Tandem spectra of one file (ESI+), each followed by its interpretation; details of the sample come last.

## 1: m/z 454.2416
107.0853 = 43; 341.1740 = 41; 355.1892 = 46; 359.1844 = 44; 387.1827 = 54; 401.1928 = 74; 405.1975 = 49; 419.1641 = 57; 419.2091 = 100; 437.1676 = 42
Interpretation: Ion C23H36NO8+, likely [M+NH4]+ of C23H32O8; structure open. Retention time: 7.2 min.

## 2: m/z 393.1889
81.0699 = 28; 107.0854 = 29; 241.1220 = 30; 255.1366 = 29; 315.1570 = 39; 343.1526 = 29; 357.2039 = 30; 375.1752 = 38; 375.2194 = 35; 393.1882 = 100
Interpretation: Assigned ions: 343.1526 C20H23O5+, 315.1570 C19H23O4+, 241.1220 C16H17O2+. Ion C21H29O7+, likely [M+H]+ of C21H28O7; structure open. Likely class: Prenol lipids. Retention time: 7.2 min.
Possible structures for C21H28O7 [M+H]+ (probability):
  COC1=C(C)C2CC(=O)OC3C(O)C4C(C)CC(O)C(=O)C4(C)C(C1=O)C23C (7%)
  Nothospondin, COC1=C(C)C2CC(=O)OC3CC4C(C)C(O)C(O)C(=O)C4(C)C(C1=O)C32C (3%)
  none of these (90%)

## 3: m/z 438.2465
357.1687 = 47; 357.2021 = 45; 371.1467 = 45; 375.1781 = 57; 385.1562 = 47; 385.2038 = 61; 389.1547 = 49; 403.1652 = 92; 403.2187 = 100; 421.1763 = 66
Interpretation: Ion C23H36NO7+, likely [M+NH4]+ of C23H32O7; structure open. This scan alone may not settle the call. Retention time: 7.2 min.

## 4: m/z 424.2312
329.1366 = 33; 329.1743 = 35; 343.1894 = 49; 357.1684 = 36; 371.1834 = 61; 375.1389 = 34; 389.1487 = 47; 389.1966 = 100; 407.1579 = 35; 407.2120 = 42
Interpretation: Ion C22H34NO7+, likely [M+NH4]+ of C22H30O7; structure open. Retention time: 7.3 min.

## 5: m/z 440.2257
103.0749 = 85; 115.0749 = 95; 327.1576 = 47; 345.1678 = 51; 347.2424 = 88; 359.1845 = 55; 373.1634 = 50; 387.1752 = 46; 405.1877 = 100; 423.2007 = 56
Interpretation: Neutral losses: H2O + NH3 to 405.1877. Composition C22H34NO8+; not identified further. Retention time: 7.3 min.

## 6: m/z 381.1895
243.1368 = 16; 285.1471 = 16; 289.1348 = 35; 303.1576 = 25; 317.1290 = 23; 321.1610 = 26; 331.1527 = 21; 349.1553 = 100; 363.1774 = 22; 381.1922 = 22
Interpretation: Tentative composition C20H29O7+. Retention time: 7.3 min.

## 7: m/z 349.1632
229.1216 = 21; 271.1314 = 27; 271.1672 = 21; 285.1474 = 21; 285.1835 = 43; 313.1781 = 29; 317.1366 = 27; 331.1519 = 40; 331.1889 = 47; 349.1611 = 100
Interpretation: Neutral losses: H2O to 331.1519, CH4O to 317.1366, CH2O2 + H2O to 285.1474. Ion C19H25O6+, likely [M+H]+ of C19H24O6; structure open. Retention time: 7.3 min.

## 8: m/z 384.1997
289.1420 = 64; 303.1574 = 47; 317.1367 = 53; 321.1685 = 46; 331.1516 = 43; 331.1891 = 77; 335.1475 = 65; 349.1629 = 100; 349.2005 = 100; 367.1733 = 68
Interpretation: Neutral losses: NH3 to 367.1733, H2O + NH3 to 349.1629. Fragments: 367.1733 C19H27O7+, 349.1629 C19H25O6+, 335.1475 C18H23O6+, 289.1420 C17H21O4+. Ion C19H30NO7+, likely [M+NH4]+ of C19H26O7; structure open. Retention time: 7.3 min.

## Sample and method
Source given for the study: environmental samples
Mass spectrometer: Q Exactive
Run details: material: soil dissolved organic matter; method: C18 reverse phase, positive mode, Q Exactive; extract: solid phase extraction (PPL), methanol
Dataset: Soil DOM
